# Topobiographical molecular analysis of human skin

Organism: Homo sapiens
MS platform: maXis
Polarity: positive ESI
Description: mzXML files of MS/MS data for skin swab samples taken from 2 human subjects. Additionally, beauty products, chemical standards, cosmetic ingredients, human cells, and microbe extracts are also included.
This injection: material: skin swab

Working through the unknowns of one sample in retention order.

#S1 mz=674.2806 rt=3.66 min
strong (>30%): 181.048 [C9H9O4+] 343.101 [C15H19O9+] 365.134
medium (5-30%): 97.063 [C6H9O+] 131.085 [C10H11+] 163.075 [C10H11O2+] 182.054 199.060 [C9H11O5+] 209.110 315.155 [C19H23O4+] 333.170 337.100 344.103 351.209 [C27H27+] 361.155 [C27H21O+] 364.225 [C24H30NO2+] 409.500 579.021
What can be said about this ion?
Best ion formula, uncertain: C34H44NO13+. (p = 0.80)

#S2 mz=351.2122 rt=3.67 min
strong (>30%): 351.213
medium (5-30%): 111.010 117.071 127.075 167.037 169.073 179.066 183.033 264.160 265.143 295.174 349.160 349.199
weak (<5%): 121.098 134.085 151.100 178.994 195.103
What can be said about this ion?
Best ion formula, uncertain: C18H32NaO5+. This ion alone may not settle the call.

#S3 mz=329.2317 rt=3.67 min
strong (>30%): 149.059 [C9H9O2+]
medium (5-30%): 105.032 [C7H5O+] 107.052 163.045 183.100 [C10H15O3+] 189.122 209.119 211.171 236.138 243.178 256.112 275.195 279.194 [C17H27O3+ (CH6O2 lost)] 291.197 293.181 295.193 302.109 318.170
Identity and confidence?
Best ion formula, uncertain: C18H33O5+. A better scan would help confirm this. (p = 0.78)

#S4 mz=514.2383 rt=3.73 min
strong (>30%): 217.105 [C10H17O5+] 219.074 [C11H11N2O3+] 281.112 [C13H17N2O5+] 497.211 [C23H33N2O10+ (NH3 lost)] 498.213
medium (5-30%): 111.045 [C6H7O2+] 147.053 [C8H7N2O+] 147.125 155.070 [C8H11O3+] 175.050 [C9H7N2O2+] 201.033 220.078 261.133 [C12H21O6+] 323.167 [C14H27O8+] 391.144 415.231 [C21H35O8+ (C2HN3O2 lost)] 441.297 514.240 [precursor]
Best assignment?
Likely formula C23H32N2O10 ([M+NH4]+, ion C23H36N3O10+). A better scan would help confirm this. (p = 0.71)

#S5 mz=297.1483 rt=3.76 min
strong (>30%): 209.114 [C12H17O3+ (C7H4 lost)] 279.136 [C19H19O2+ (H2O lost)] 297.147 [precursor]
medium (5-30%): 99.079 [C6H11O+] 155.104 [C9H15O2+] 163.152 165.069 [C13H9+] 171.075 193.119 [C12H17O2+] 199.078 218.071 223.075 [C15H11O2+ (C4H10O lost)] 237.092 [C16H13O2+ (C3H8O lost)] 257.246 261.124 [C19H17O+ (2 H2O lost)] 277.178 280.142 295.184
Identity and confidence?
Best ion formula, uncertain: C19H21O3+. (p = 0.77).
Ranked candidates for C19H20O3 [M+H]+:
  Cryptotanshinone, CC1COC2=C1C(=O)C(=O)c1c2ccc2c1CCCC2(C)C 7%
  acerogenin E, O=C1CCCCc2ccc(O)c(c2)-c2cc(ccc2O)CC1 5%
  CC1CC2=C(O1)C(=O)c1c(ccc3c1CCCC3(C)C)C2=O 4%
  other 84%

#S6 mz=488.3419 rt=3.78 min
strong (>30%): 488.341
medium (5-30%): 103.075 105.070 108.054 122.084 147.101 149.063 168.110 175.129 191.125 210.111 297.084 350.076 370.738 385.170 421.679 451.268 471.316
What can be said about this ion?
Best ion formula, uncertain: C22H50NO10+. The call may need more than this one scan.

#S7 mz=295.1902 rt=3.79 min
strong (>30%): 209.116 [C12H17O3+ (C5H10O lost)]
medium (5-30%): 105.072 121.099 [C9H13+] 123.079 [C8H11O+] 125.061 127.111 [C8H15O+] 135.114 155.105 [C9H15O2+] 159.115 [C12H15+] 163.110 [C11H15O+] 164.108 187.114 189.165 [C14H21+] 191.105 [C12H15O2+] 210.119 241.155 [C17H21O+ (3 H2O lost)] 257.245 293.171
What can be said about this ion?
Best ion formula, uncertain: C17H27O4+. A better scan would help confirm this. (p = 0.79)

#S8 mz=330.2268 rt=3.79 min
strong (>30%): 149.059 [C9H9O2+] 209.117 295.190 [C17H27O4+ (H2O + NH3 lost)]
medium (5-30%): 105.033 [C7H5O+] 125.058 [C7H9O2+] 127.110 [C8H15O+] 150.064 151.113 173.091 197.116 [C11H17O3+] 210.120 228.178 241.154 [C17H21O+ (H11NO4 lost)] 259.172 277.179 [C17H25O3+ (2 H2O + NH3 lost)] 278.176 [C16H24NO3+ (CH8O2 lost)] 296.195 297.187
What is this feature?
Best ion formula, uncertain: C17H32NO5+. (p = 0.60)
